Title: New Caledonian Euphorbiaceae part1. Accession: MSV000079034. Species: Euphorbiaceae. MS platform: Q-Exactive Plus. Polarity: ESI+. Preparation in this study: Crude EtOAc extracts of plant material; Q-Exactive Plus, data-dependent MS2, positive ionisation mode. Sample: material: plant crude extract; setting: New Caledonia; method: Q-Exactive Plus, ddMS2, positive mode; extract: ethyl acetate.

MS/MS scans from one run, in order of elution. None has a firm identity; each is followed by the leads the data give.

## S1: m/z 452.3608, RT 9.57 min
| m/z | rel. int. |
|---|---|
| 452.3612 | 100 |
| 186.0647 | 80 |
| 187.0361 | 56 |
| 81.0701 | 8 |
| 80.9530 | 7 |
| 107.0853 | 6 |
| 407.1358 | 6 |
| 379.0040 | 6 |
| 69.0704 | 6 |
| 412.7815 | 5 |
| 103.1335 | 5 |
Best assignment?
Fragments with one fitting formula: 107.0853 C8H11+, 81.0701 C6H9+, 69.0704 C5H9+. Formula: undetermined. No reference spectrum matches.

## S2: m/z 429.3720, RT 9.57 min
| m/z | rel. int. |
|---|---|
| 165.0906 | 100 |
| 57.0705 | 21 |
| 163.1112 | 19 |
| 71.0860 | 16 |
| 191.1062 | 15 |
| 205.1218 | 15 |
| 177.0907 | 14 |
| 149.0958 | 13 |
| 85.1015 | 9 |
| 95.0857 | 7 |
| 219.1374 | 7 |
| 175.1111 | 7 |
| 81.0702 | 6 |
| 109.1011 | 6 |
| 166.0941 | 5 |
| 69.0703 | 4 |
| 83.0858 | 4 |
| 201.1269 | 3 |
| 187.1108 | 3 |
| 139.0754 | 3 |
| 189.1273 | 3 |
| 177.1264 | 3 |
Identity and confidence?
Fragments with one fitting formula: 109.1011 C8H13+, 95.0857 C7H11+, 85.1015 C6H13+, 81.0702 C6H9+, 71.0860 C5H11+, 57.0705 C4H9+. Formula: undetermined. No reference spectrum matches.

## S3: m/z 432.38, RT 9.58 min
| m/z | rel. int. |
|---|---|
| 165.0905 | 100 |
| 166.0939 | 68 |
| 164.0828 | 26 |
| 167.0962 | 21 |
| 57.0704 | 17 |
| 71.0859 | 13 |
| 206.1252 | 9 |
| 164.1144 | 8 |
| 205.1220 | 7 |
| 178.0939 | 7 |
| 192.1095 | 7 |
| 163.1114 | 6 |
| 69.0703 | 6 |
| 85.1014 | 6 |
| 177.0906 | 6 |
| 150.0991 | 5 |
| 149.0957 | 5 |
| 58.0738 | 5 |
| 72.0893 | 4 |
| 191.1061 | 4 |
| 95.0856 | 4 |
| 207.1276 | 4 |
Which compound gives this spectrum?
Fragments with one fitting formula: 85.1014 C6H13+, 71.0859 C5H11+, 69.0703 C5H9+, 57.0704 C4H9+. Formula: undetermined. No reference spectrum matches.

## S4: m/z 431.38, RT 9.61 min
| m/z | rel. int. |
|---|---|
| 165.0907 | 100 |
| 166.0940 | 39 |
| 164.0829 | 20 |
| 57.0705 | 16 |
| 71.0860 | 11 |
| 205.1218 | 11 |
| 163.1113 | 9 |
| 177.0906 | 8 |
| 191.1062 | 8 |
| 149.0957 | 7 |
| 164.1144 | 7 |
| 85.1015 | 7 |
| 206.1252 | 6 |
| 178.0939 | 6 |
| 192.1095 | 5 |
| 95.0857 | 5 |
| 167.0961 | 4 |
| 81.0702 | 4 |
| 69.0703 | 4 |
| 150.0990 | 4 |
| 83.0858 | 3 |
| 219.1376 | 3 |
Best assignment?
Fragments with one fitting formula: 85.1015 C6H13+, 71.0860 C5H11+, 57.0705 C4H9+. Formula: undetermined. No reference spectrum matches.

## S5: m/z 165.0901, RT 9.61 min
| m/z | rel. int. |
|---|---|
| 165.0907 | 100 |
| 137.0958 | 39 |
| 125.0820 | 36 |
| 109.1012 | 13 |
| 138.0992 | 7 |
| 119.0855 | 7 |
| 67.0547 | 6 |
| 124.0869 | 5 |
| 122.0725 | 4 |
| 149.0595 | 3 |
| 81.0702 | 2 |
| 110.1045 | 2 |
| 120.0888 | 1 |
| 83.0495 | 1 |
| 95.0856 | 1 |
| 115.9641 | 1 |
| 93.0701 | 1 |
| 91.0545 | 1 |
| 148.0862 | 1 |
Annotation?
Fragments with one fitting formula: 137.0958 C9H13O+, 124.0869 C6H10N3+, 119.0855 C9H11+, 109.1012 C8H13+, 81.0702 C6H9+, 67.0547 C5H7+. Formula: undetermined. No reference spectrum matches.

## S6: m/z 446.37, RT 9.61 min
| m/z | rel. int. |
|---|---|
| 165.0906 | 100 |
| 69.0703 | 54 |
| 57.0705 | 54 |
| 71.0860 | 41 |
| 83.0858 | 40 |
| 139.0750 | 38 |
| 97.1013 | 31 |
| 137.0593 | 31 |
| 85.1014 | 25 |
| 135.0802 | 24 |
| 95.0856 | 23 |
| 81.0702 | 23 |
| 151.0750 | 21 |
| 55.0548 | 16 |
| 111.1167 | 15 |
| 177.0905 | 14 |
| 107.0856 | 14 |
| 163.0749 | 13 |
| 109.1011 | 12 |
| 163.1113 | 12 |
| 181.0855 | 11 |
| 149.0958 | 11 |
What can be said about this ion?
Best ion formula, uncertain: C29H49O3+. What was isolated is the M+1 isotope of that ion.

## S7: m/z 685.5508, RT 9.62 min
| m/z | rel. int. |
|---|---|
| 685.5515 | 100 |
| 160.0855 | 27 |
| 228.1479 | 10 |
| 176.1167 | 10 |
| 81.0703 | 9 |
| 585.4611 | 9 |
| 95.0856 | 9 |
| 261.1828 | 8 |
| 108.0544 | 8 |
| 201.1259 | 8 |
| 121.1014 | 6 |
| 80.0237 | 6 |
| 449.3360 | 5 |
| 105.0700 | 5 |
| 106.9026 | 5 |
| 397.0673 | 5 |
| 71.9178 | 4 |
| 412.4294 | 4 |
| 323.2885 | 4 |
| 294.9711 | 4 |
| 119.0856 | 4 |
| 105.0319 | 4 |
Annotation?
Fragments with one fitting formula: 119.0856 C9H11+, 105.0700 C8H9+, 95.0856 C7H11+, 81.0703 C6H9+. Formula: undetermined. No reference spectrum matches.

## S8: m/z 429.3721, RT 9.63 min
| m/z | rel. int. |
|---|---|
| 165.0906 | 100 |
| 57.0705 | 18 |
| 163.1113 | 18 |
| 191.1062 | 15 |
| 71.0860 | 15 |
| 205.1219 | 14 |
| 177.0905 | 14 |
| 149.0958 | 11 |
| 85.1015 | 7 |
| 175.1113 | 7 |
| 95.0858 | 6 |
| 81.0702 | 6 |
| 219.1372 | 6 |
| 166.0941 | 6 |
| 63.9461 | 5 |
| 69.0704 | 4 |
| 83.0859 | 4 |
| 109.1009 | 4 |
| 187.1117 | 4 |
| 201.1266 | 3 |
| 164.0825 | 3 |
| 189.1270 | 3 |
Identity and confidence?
Fragments with one fitting formula: 149.0958 C10H13O+, 95.0858 C7H11+, 85.1015 C6H13+, 81.0702 C6H9+, 71.0860 C5H11+, 57.0705 C4H9+. Formula: undetermined. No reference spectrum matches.
